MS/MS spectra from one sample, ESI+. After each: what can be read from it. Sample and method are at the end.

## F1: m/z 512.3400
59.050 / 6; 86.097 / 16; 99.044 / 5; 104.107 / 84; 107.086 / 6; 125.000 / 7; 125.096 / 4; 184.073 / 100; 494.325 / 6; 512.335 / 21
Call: Low-mass fragments fit 107.086 C8H11+, 104.107 C5H14NO+, 86.097 C5H12N+, 59.050 C3H7O+. Often a marker: 104.107 (choline); isomers are possible. Tentative formulas, best first: C31H46NO5+, score 0.16. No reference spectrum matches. RT 245 s.

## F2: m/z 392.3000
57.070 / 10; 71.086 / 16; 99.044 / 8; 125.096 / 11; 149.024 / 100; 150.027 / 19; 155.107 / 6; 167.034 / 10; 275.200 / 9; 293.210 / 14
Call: Low-mass fragments fit 71.086 C5H11+, 57.070 C4H9+. No formula scored well. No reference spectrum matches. RT 146 s.

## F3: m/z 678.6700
73.065 / 8 [C4H9O+]; 81.070 / 3; 82.065 / 3; 95.086 / 4; 252.269 / 10 [C17H34N+]; 264.268 / 100 [C18H34N+]; 265.272 / 6; 282.278 / 12 [C18H36NO+]; 642.655 / 1; 660.667 / 4
Call: A weak lead: Cer 44:1;O2, C44H87NO3, [M+H]+. Estimated probability 0.62. RT 453 s.

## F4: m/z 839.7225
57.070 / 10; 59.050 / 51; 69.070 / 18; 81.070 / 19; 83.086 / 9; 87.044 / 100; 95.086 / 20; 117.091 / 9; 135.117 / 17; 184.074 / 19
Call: Low-mass fragments fit 135.117 C10H15+, 95.086 C7H11+, 87.044 C4H7O2+, 83.086 C6H11+, 81.070 C6H9+, 69.070 C5H9+, 59.050 C3H7O+, 57.070 C4H9+. No formula scored well. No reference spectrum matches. RT 448 s.

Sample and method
Organism or sample type: Homo sapiens
Mass spectrometer: Q Exactive
Clinical group: healthy
Method: C18 positive ESI, Q Exactive
Extract: ethanol-water (9:1)
Material: vagina
Dataset: Amerindians UrbanizationGradient
Accession: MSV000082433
